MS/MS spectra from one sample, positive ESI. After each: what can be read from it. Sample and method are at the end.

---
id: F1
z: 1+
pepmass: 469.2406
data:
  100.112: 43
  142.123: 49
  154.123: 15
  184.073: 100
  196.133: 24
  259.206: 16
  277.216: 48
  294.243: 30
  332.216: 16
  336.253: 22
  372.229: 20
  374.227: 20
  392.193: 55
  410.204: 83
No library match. No formula scored well. Low-mass fragments fit 154.123 C9H16NO+, 142.123 C8H16NO+, 100.112 C6H14N+. Retention 13.9 min.

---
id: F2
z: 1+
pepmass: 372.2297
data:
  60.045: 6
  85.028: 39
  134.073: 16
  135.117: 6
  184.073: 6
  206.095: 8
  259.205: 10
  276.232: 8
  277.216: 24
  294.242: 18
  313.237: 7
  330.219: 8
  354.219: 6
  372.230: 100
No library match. Tentative formulas, best first: C19H35NO4P+ 0.50. Precursor loses H2O to 354.219, C2H2O to 330.219. Low-mass fragments fit 135.117 C10H15+, 85.028 C4H5O2+, 60.045 C2H6NO+. Retention 13.7 min.

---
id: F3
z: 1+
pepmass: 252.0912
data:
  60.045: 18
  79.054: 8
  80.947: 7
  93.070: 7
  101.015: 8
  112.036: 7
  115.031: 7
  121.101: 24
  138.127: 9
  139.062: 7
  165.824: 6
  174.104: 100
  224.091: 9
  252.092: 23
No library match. No formula scored well. Low-mass fragments fit 121.101 C9H13+, 93.070 C7H9+, 79.054 C6H7+, 60.045 C2H6NO+. Retention 14.1 min.

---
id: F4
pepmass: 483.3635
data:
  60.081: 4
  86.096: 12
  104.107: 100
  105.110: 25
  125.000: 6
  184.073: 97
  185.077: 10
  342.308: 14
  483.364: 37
A weak lead: LPC O-16:0, C24H52NO6P, [M+H]+. What was isolated is the M+1 isotope of that ion. Retention 13.9 min.

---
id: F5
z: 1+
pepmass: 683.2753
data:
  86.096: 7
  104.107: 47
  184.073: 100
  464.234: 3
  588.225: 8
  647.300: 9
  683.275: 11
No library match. No formula scored well. Low-mass fragments fit 104.107 C5H14NO+, 86.096 C5H12N+. Possible markers: 104.107 (choline). Retention 13.7 min.

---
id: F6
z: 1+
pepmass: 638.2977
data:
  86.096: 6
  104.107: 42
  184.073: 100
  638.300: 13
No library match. No formula scored well. Low-mass fragments fit 104.107 C5H14NO+, 86.096 C5H12N+. Possible markers: 104.107 (choline). Retention 13.7 min.

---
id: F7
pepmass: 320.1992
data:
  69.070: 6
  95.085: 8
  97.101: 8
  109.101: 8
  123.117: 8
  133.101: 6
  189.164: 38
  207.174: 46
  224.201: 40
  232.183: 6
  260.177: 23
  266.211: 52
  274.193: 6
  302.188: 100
Ion formula probably C16H31ClNO3+. Retention 13.9 min.
Assigned peaks: 69.070 = C5H9+; 95.085 = C7H11+; 97.101 = C7H13+; 109.101 = C8H13+; 123.117 = C9H15+; 133.101 = C10H13+; 189.164 = C14H21+; 207.174 = C14H23O+; 224.201 = C14H26NO+ (loss of C2H5ClO2); 232.183 = C13H27ClN+ (loss of C3H4O3); 260.177 = C14H27ClNO+ (loss of C2H4O2); 266.211 = C16H28NO2+ (loss of H3ClO); 274.193 = C15H29ClNO+ (loss of CH2O2); 302.188 = C16H29ClNO2+ (loss of H2O)

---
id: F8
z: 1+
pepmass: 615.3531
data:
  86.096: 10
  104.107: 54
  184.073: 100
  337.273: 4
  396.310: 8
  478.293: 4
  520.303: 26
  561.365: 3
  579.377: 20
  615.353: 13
Ion formula probably C28H57ClN2O8P+. This ion alone may not settle the call. Retention 13.8 min.
Assigned peaks: 86.096 = C5H12N+; 104.107 = C5H14NO+; 396.310 = C23H42NO4+; 579.377 = C28H56N2O8P+ (loss of HCl); 615.353 = C28H57ClN2O8P+ precursor

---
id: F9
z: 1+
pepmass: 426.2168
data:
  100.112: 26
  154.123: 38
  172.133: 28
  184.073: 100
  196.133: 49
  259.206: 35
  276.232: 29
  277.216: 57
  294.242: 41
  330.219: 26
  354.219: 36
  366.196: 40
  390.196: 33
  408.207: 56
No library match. No formula scored well. Precursor loses H2O to 408.207, 2 H2O to 390.196, C2H4O2 to 366.196. Low-mass fragments fit 172.133 C9H18NO2+, 154.123 C9H16NO+, 100.112 C6H14N+. Retention 14.1 min.

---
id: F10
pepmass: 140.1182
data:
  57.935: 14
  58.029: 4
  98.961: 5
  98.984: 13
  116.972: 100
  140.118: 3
Ion formula probably C7H14N3+. Some main peaks are unassigned, so the spectrum may be mixed. Retention 14.2 min.

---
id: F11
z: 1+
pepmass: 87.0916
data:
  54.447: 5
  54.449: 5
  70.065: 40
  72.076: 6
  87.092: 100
Likely formula C4H10N2 ([M+H]+, ion C4H11N2+). Retention 17.6 min.
Chance of each structure for C4H10N2 [M+H]+: Piperazine, C1CNCCN1 38%; 1-Aminopyrrolidine, NN1CCCC1 6%; 3-iminobutan-2-amine, CC(=N)C(C)N 4%; butanimidamide, CCCC(=N)N 4%; Diazinane, C1CCNNC1 3%; something else 45%
Assigned peaks: 70.065 = C4H8N+ (loss of NH3); 87.092 = C4H11N2+ precursor

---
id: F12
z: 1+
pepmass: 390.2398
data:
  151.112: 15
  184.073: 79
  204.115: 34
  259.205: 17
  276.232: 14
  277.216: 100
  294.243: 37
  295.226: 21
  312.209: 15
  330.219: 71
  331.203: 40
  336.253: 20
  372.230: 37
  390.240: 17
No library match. Tentative formulas, best first: C19H37NO5P+ 0.51; C24H33NNaO2+ 0.09. If right, neutral C19H36NO5P, [M+H]+. If C19H37NO5P+: fragments: 372.230 C19H35NO4P+, 331.203 C17H32O4P+, 330.219 C17H33NO3P+, 294.243 C18H32NO2+, 277.216 C18H29O2+, 276.232 C18H30NO+, 259.205 C18H27O+, 184.073 C5H15NO4P+, 151.112 C10H15O+. Precursor loses H2O to 372.230, C2H4O2 to 330.219. Retention 14.0 min.

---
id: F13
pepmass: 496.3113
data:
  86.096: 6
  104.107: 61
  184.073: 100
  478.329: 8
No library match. No formula scored well. Low-mass fragments fit 104.107 C5H14NO+, 86.096 C5H12N+. Possible markers: 104.107 (choline). Retention 13.9 min.

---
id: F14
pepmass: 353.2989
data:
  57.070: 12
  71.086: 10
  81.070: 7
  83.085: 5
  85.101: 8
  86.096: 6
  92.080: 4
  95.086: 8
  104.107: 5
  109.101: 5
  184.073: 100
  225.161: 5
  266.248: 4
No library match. No formula scored well. Low-mass fragments fit 95.086 C7H11+, 86.096 C5H12N+, 85.101 C6H13+, 83.085 C6H11+, 81.070 C6H9+, 71.086 C5H11+, 57.070 C4H9+. Retention 13.9 min.

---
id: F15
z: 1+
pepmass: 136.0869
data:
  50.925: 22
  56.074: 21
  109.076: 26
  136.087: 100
Likely formula C7H9N3 ([M+H]+, ion C7H10N3+). Retention 17.5 min.

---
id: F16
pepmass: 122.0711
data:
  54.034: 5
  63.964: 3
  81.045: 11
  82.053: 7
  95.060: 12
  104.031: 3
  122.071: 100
Ion formula C6H8N3+; adduct and structure open. A better scan would help confirm this. Retention 14.1 min.
Assigned peaks: 54.034 = C3H4N+ (loss of C3H4N2); 81.045 = C4H5N2+ (loss of C2H3N); 95.060 = C5H7N2+ (loss of HCN); 122.071 = C6H8N3+ precursor

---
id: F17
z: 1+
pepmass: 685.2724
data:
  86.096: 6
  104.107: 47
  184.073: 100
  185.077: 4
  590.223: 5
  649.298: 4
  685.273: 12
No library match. Tentative formulas, best first: C36H40F3N2O8+ 0.83; C36H42N2NaO10+ 0.09. If right, neutral C36H39F3N2O8, [M+H]+. If C36H40F3N2O8+: main product ions: 104.107 C5H14NO+, 86.096 C5H12N+. Retention 13.9 min.

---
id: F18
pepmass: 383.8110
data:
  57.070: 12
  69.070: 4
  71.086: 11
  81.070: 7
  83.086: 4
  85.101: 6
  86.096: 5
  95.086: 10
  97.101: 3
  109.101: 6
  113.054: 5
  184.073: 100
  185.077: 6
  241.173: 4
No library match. No formula scored well. Low-mass fragments fit 109.101 C8H13+, 95.086 C7H11+, 85.101 C6H13+, 81.070 C6H9+, 71.086 C5H11+, 57.070 C4H9+. Retention 13.9 min.

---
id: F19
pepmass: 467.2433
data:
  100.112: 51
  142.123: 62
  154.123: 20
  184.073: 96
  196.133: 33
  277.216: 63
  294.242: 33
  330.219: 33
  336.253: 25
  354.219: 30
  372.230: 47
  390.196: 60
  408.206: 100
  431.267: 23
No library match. No formula scored well. Precursor loses HCl to 431.267. Low-mass fragments fit 154.123 C9H16NO+, 142.123 C8H16NO+, 100.112 C6H14N+. Retention 13.9 min.

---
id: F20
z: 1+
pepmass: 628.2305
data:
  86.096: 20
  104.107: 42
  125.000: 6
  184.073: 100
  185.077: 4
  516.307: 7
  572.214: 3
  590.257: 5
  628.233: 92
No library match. No formula scored well. Low-mass fragments fit 104.107 C5H14NO+, 86.096 C5H12N+. Possible markers: 104.107 (choline). Retention 13.6 min.

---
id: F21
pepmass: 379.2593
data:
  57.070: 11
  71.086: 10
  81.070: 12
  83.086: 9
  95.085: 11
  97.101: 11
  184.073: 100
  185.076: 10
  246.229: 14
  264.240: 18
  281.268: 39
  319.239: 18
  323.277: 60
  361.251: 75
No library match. No formula scored well. Precursor loses C2H4O2 to 319.239. Low-mass fragments fit 97.101 C7H13+, 95.085 C7H11+, 83.086 C6H11+, 81.070 C6H9+, 71.086 C5H11+, 57.070 C4H9+. Retention 14.6 min.

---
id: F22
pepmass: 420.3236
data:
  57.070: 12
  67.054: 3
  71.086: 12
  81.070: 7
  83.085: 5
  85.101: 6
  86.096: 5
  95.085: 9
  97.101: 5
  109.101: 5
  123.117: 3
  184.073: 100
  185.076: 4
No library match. Tentative formulas, best first: C22H47NO4P+ 0.16. Low-mass fragments fit 95.085 C7H11+, 86.096 C5H12N+, 85.101 C6H13+, 83.085 C6H11+, 81.070 C6H9+, 71.086 C5H11+, 57.070 C4H9+. Retention 14.1 min.

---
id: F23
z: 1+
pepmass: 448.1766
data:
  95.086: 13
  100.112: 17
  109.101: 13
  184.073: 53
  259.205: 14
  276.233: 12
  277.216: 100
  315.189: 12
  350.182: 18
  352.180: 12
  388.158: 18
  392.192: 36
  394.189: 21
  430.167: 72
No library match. No formula scored well. Precursor loses H2O to 430.167. Low-mass fragments fit 109.101 C8H13+, 100.112 C6H14N+, 95.086 C7H11+. Retention 14.4 min.

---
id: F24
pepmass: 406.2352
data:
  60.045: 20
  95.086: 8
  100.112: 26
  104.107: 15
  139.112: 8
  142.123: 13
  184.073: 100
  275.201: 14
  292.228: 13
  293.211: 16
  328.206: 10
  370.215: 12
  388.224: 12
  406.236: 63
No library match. Tentative formulas, best first: C19H37NO6P+ 0.84. If right, neutral C19H36NO6P, [M+H]+. If C19H37NO6P+: fragment formulas: 388.224 C19H35NO5P+, 370.215 C19H33NO4P+, 293.211 C18H29O3+, 292.228 C18H30NO2+, 275.201 C18H27O2+, 184.073 C5H15NO4P+, 142.123 C8H16NO+, 139.112 C9H15O+, 104.107 C5H14NO+, 100.112 C6H14N+, 95.086 C7H11+, 60.045 C2H6NO+. Precursor loses H2O to 388.224, 2 H2O to 370.215. Retention 13.7 min.

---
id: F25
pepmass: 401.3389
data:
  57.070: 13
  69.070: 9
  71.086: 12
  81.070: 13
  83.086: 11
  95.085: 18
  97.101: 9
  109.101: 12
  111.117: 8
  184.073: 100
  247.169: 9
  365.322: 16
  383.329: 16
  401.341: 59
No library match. No formula scored well. Precursor loses H2O to 383.329. Low-mass fragments fit 111.117 C8H15+, 109.101 C8H13+, 97.101 C7H13+, 95.085 C7H11+, 83.086 C6H11+, 81.070 C6H9+, 71.086 C5H11+, 69.070 C5H9+, 57.070 C4H9+. Retention 13.9 min.

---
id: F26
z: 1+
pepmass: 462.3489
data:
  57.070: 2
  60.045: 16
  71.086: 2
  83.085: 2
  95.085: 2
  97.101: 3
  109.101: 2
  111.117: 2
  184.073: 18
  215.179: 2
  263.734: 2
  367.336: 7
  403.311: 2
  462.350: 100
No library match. No formula scored well. Low-mass fragments fit 111.117 C8H15+, 109.101 C8H13+, 97.101 C7H13+, 95.085 C7H11+, 83.085 C6H11+, 71.086 C5H11+, 60.045 C2H6NO+, 57.070 C4H9+. Retention 14.6 min.

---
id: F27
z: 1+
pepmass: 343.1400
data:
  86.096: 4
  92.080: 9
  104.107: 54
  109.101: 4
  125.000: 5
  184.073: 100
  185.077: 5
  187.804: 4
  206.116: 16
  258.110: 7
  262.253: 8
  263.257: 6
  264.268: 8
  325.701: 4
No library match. Tentative formulas, best first: C17H19N4O4+ 0.48. Low-mass fragments fit 104.107 C5H14NO+. Possible markers: 104.107 (choline). Retention 13.9 min.

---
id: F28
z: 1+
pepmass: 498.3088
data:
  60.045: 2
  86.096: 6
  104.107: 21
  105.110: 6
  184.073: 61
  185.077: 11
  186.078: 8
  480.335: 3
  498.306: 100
A weak lead: PC 15:0, C23H46NO8P, [M+H]+. What was isolated is the M+2 isotope of that ion. Retention 13.8 min.

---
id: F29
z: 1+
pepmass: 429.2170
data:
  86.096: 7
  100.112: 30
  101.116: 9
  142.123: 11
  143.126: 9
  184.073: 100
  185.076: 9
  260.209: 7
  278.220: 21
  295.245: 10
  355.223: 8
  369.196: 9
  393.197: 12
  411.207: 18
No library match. No formula scored well. Precursor loses H2O to 411.207, 2 H2O to 393.197. Low-mass fragments fit 142.123 C8H16NO+, 100.112 C6H14N+, 86.096 C5H12N+. Retention 14.0 min.

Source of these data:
Sample origin: Homo sapiens
Run details: method: LC-MS/MS positive, data-dependent MS2 setting IE1; material: plasma
Study: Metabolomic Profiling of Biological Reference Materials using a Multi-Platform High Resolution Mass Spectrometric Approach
